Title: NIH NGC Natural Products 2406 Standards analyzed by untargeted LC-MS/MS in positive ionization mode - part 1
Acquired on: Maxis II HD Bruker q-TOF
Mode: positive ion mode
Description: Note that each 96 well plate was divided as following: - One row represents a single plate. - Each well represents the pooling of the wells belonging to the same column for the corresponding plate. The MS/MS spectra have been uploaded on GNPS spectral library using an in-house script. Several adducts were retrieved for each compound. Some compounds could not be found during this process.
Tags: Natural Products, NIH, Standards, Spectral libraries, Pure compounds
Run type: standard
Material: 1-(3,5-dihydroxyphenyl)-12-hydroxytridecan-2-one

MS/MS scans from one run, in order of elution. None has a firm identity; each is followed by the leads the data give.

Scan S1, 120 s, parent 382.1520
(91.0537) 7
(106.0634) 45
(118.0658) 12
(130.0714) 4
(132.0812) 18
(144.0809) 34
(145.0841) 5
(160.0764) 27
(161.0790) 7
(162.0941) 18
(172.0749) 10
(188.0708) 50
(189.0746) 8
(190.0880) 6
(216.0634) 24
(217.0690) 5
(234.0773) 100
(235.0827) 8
Tentatively CCC(O)(C(=O)OCc1ccc(N2C(=O)CCC2(O)C(=O)O)cc1)C(C)O or a related isomer (C18H23NO8, [M+H]+). Class: Pyrrolidines.
Chance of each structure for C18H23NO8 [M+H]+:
  CCC(O)(C(=O)OCc1ccc(N2C(=O)CCC2(O)C(=O)O)cc1)C(C)O (0.40)
  something else (0.60)

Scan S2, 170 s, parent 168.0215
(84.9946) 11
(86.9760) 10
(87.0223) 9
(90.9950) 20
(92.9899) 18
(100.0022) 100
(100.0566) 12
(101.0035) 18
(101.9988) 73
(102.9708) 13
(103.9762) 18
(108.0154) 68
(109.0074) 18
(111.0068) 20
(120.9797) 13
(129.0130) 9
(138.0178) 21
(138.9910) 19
Likely calcium adduct ion: CaC5H8N2O2+.

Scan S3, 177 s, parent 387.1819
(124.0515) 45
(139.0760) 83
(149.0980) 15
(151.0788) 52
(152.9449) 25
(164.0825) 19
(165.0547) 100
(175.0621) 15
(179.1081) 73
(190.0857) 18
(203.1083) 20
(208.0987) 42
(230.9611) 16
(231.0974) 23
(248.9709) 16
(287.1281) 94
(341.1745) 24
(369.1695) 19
Fragments: 287.1281 C17H19O4+, 165.0547 C9H9O3+. Tentative composition C22H27O6+.
Chance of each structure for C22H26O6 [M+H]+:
  COc1ccc(C(=O)C2COC(c3ccc(OC)c(OC)c3)C2C)cc1OC (0.15)
  1,4-bis(3,4-dimethoxyphenyl)-2,3-dimethylbutane-1,4-dione, COc1ccc(C(=O)C(C)C(C)C(=O)c2ccc(OC)c(OC)c2)cc1OC (0.09)
  COc1ccc(C2OC(c3ccc4c(c3OC)OCO4)C(C)C2C)cc1OC (0.04)
  something else (0.72)

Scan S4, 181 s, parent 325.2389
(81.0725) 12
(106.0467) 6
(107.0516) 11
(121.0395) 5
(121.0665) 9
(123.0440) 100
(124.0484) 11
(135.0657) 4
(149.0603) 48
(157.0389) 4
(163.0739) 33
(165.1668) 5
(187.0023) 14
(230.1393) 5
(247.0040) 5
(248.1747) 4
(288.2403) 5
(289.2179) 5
Tentative composition C19H33O4+.
Chance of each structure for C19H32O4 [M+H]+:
  5-[(2R,12S)-2,12-dihydroxytridecyl]benzene-1,3-diol, CC(O)CCCCCCCCCC(O)Cc1cc(O)cc(O)c1 (0.15)
  5-[(2R,11S)-2,11-dihydroxytridecyl]benzene-1,3-diol, CCC(O)CCCCCCCCC(O)Cc1cc(O)cc(O)c1 (0.06)
  something else (0.79)

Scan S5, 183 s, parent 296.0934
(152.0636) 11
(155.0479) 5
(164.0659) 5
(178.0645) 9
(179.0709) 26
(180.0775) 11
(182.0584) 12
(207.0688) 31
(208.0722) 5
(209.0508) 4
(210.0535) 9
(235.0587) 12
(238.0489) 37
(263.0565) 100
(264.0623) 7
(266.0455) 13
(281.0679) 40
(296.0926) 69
Tentatively Piperolactam D, COc1c(OC)c(O)c2c3c(cc4ccccc42)NC(=O)c13 or a related isomer (C17H13NO4, [M+H]+). Class: Aristolactams.
Chance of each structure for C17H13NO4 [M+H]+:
  Piperolactam D, COc1c(OC)c(O)c2c3c(cc4ccccc42)NC(=O)c13 (0.32)
  COc1c(O)c2c3c(cc4ccccc4c3c1OC)NC2=O (0.11)
  Goniopedaline, COc1c(O)c(OC)c2c3c(cc4ccccc42)NC(=O)c13 (0.05)
  something else (0.52)

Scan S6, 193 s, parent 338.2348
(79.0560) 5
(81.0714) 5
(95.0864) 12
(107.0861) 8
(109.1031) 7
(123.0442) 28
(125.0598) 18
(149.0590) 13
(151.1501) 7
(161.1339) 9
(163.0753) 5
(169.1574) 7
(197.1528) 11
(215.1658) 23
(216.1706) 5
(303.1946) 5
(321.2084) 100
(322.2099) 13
Tentative composition C19H32NO4+.

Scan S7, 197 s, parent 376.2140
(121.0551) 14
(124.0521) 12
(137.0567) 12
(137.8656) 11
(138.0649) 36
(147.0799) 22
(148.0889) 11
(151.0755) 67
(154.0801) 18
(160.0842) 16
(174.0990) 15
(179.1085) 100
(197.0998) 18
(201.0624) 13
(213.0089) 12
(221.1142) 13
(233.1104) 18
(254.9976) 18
Tentative composition C21H30NO5+. Much of the strong signal is not assigned to this ion.

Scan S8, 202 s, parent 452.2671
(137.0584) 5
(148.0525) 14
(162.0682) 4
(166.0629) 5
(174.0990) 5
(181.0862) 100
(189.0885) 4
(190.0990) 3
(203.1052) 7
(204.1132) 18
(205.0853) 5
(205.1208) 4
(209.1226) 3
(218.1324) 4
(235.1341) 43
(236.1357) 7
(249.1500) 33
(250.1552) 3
Likely formula C24H34O7 ([M+NH4]+, ion C24H38NO7+).
Chance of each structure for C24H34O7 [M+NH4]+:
  2,3-dimethyl-1,4-bis(3,4,5-trimethoxyphenyl)butan-2-ol, COc1cc(CC(C)C(C)(O)Cc2cc(OC)c(OC)c(OC)c2)cc(OC)c1OC (0.28)
  2,3-dimethyl-1,4-bis(3,4,5-trimethoxyphenyl)butan-1-ol, COc1cc(CC(C)C(C)C(O)c2cc(OC)c(OC)c(OC)c2)cc(OC)c1OC (0.10)
  COc1cc(CC(C)C(CO)Cc2cc(OC)c(OC)c(OC)c2)cc(OC)c1OC (in silico) (0.05)
  something else (0.57)
